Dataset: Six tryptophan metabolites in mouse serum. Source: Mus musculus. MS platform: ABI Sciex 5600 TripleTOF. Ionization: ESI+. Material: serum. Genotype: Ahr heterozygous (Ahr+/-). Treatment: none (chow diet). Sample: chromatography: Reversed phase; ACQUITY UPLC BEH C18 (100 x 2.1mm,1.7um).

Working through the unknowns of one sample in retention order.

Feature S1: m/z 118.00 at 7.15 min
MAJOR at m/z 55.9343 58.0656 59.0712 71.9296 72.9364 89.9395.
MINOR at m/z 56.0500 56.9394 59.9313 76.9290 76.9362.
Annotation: Reads as inorganic or metal-containing ion. Estimated probability 0.80.

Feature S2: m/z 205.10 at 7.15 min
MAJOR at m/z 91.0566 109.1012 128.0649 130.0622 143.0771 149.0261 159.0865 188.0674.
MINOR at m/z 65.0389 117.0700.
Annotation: Reads as inorganic or metal-containing ion. This scan alone may not settle the call. Estimated probability 0.78.

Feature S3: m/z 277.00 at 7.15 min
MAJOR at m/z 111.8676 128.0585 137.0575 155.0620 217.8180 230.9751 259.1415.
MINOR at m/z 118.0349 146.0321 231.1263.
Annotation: Reads as inorganic or metal-containing ion. This scan alone may not settle the call. Estimated probability 0.78.

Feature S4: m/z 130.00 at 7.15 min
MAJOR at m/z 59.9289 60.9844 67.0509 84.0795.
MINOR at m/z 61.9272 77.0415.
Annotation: Reads as inorganic or metal-containing ion. This scan alone may not settle the call. Estimated probability 0.78.

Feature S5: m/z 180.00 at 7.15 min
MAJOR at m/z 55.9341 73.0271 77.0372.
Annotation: Reads as inorganic or metal-containing ion. This scan alone may not settle the call. Estimated probability 0.78.

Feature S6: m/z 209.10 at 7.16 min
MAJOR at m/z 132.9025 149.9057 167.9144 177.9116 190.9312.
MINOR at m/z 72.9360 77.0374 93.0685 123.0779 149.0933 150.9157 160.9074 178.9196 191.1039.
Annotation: Reads as inorganic or metal-containing ion. Estimated probability 0.80.

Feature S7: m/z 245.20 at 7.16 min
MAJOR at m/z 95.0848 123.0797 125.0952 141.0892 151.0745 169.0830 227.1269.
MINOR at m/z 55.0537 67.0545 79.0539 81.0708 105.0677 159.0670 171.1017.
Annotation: Reads as inorganic or metal-containing ion. This scan alone may not settle the call. Estimated probability 0.78.

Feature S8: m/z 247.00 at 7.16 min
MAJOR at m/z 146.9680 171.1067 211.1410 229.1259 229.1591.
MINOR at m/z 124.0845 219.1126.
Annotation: Reads as inorganic or metal-containing ion. This scan alone may not settle the call. Estimated probability 0.78.

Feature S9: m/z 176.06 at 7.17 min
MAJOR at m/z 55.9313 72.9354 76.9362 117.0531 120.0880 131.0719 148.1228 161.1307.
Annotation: Reads as inorganic or metal-containing ion. This scan alone may not settle the call. Estimated probability 0.78.

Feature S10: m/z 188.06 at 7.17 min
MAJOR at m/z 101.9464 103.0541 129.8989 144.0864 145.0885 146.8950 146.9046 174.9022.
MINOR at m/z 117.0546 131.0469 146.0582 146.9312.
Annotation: Reads as inorganic or metal-containing ion. This scan alone may not settle the call. Estimated probability 0.78.

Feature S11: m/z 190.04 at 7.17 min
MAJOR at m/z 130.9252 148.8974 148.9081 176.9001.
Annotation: Reads as inorganic or metal-containing ion. This scan alone may not settle the call. Estimated probability 0.78.

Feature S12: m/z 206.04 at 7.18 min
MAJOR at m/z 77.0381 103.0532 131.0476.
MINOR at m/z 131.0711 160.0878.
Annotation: Reads as inorganic or metal-containing ion. This scan alone may not settle the call. Estimated probability 0.78.

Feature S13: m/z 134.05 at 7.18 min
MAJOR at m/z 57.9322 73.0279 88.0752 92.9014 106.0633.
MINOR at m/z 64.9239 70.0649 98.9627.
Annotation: Reads as inorganic or metal-containing ion. This scan alone may not settle the call. Estimated probability 0.78.

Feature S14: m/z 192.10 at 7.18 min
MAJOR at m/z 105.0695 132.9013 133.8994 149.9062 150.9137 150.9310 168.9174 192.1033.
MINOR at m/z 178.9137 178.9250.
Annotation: Reads as inorganic or metal-containing ion. This scan alone may not settle the call. Estimated probability 0.78.

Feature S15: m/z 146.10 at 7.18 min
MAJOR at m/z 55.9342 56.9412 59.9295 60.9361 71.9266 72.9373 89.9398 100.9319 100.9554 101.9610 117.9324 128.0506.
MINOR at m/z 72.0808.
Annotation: Reads as inorganic or metal-containing ion. Estimated probability 0.80.

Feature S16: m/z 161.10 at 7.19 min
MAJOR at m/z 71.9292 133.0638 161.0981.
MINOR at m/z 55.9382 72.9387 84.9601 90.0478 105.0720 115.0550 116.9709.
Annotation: Reads as inorganic or metal-containing ion. This scan alone may not settle the call. Estimated probability 0.78.

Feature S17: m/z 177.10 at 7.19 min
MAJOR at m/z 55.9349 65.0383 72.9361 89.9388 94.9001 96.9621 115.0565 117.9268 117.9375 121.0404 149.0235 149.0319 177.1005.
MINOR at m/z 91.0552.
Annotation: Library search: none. No confident formula. Small ions: 65.0383 C5H5+.

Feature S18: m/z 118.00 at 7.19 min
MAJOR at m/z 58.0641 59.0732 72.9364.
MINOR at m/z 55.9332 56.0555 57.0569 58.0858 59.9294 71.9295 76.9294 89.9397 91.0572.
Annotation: Reads as inorganic or metal-containing ion. Estimated probability 0.80.

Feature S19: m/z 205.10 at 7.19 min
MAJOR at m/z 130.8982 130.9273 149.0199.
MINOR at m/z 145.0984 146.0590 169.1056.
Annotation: Reads as inorganic or metal-containing ion. This scan alone may not settle the call. Estimated probability 0.78.

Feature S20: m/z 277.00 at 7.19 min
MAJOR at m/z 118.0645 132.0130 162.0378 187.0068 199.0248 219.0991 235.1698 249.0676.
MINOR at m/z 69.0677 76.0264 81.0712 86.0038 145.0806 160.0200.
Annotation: Reads as inorganic or metal-containing ion. This scan alone may not settle the call. Estimated probability 0.78.

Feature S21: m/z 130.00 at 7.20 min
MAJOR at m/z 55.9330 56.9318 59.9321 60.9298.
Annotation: Reads as inorganic or metal-containing ion. This scan alone may not settle the call. Estimated probability 0.78.

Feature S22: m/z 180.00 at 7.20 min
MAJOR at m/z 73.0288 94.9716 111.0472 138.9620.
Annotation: Reads as inorganic or metal-containing ion. This scan alone may not settle the call. Estimated probability 0.78.

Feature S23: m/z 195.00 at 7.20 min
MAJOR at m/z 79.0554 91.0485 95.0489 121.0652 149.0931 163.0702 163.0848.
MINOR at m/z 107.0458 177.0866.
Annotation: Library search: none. No confident formula.

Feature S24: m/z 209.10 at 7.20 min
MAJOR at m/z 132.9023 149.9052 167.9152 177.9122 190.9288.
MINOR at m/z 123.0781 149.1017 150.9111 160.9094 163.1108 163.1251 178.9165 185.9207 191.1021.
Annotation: Reads as inorganic or metal-containing ion. Estimated probability 0.80.

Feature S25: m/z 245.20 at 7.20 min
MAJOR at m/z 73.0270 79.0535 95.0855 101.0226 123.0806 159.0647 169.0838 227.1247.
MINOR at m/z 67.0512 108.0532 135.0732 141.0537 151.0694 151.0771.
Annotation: Reads as inorganic or metal-containing ion. This scan alone may not settle the call. Estimated probability 0.78.

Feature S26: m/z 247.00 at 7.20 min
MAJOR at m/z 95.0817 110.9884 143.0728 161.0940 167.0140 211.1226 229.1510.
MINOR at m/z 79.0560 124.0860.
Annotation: Reads as inorganic or metal-containing ion. This scan alone may not settle the call. Estimated probability 0.78.

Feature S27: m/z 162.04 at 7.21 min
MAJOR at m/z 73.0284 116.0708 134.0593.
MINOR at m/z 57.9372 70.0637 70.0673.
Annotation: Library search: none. No confident formula. Small ions: 73.0284 C3H5O2+.

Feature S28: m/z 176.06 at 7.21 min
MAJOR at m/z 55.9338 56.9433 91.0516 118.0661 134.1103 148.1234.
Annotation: Reads as inorganic or metal-containing ion. This scan alone may not settle the call. Estimated probability 0.78.

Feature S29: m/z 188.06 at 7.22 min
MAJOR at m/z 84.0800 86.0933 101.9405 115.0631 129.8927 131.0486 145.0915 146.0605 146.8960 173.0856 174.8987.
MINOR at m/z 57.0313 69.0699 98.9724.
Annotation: Reads as inorganic or metal-containing ion. This scan alone may not settle the call. Estimated probability 0.78.
